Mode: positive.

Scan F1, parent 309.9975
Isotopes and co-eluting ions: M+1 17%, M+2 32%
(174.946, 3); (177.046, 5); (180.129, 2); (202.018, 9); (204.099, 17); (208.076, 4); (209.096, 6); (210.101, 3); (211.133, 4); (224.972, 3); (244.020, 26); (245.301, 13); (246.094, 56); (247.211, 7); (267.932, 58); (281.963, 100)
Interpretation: Reads as inorganic or metal-containing ion. This scan alone may not settle the call. (p = 0.78). RT 3340 s. Collision energy 35.

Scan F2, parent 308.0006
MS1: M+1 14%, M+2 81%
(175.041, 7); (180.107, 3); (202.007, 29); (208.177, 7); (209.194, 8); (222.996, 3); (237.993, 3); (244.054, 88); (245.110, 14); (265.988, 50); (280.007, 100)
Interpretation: Reads as inorganic or metal-containing ion. This scan alone may not settle the call. (p = 0.78). RT 3341 s. Collision energy 35.

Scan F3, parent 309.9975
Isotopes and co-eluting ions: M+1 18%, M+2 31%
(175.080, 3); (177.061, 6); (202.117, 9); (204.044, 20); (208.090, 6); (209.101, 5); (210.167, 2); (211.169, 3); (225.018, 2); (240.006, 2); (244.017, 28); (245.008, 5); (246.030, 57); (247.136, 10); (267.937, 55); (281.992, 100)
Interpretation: Reads as inorganic or metal-containing ion. (p = 0.80). RT 3341 s. Collision energy 35.

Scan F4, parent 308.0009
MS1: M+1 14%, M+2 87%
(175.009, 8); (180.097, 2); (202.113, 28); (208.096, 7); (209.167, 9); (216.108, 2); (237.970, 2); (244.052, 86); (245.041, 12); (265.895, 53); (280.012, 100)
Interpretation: Reads as inorganic or metal-containing ion. This scan alone may not settle the call. (p = 0.78). RT 3343 s. Collision energy 35.

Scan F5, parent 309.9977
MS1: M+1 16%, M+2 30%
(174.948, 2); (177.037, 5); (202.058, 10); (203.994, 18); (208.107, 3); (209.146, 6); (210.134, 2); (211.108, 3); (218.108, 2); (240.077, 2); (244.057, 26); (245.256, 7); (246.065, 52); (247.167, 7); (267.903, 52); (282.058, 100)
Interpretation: Reads as inorganic or metal-containing ion. This scan alone may not settle the call. (p = 0.78). RT 3343 s. Collision energy 35.

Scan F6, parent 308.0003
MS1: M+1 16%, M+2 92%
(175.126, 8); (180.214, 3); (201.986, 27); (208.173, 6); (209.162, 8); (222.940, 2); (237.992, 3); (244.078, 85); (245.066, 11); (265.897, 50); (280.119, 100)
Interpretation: Reads as inorganic or metal-containing ion. This scan alone may not settle the call. (p = 0.78). RT 3344 s. Collision energy 35.

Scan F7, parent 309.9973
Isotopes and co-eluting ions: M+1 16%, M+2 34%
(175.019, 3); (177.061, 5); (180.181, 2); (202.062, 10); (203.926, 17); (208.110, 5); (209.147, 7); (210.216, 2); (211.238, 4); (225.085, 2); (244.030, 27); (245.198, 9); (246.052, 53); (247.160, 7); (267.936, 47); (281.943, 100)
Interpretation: Reads as inorganic or metal-containing ion. This scan alone may not settle the call. (p = 0.78). RT 3344 s. Collision energy 35.

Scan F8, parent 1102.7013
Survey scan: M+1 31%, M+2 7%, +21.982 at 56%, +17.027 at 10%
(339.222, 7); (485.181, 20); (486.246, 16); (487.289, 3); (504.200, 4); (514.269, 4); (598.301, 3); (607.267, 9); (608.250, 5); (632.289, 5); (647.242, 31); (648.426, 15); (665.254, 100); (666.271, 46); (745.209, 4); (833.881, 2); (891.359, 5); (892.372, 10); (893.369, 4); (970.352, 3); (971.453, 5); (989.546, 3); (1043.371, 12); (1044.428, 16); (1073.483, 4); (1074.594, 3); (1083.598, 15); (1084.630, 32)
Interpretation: Tentatively Aureobasidin A, CCC(C)C1NC(=O)C2CCCN2C(=O)C(Cc2ccccc2)N(C)C(=O)C(Cc2ccccc2)NC(=O)C(C(C)C)N(C)C(=O)C(C(C)CC)OC(=O)C(C(C)(C)O)N(C)C(=O)C(CC(C)C)NC(=O)C(C(C)C)N(C)C1=O or a related isomer (C60H92N8O11, [M+H]+). What was isolated is the M+1 isotope of that ion. (p = 0.53). RT 3345 s. Collision energy 35.

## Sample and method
Source given for the study: Brassica oleracea var. capitata
Mass spectrometer: LTQ-FT (Thermo Fisher Scientific)
Run details: organism: Brassica oleracea var. capitata; tissue: leaf; cultivar: K7-705
Project: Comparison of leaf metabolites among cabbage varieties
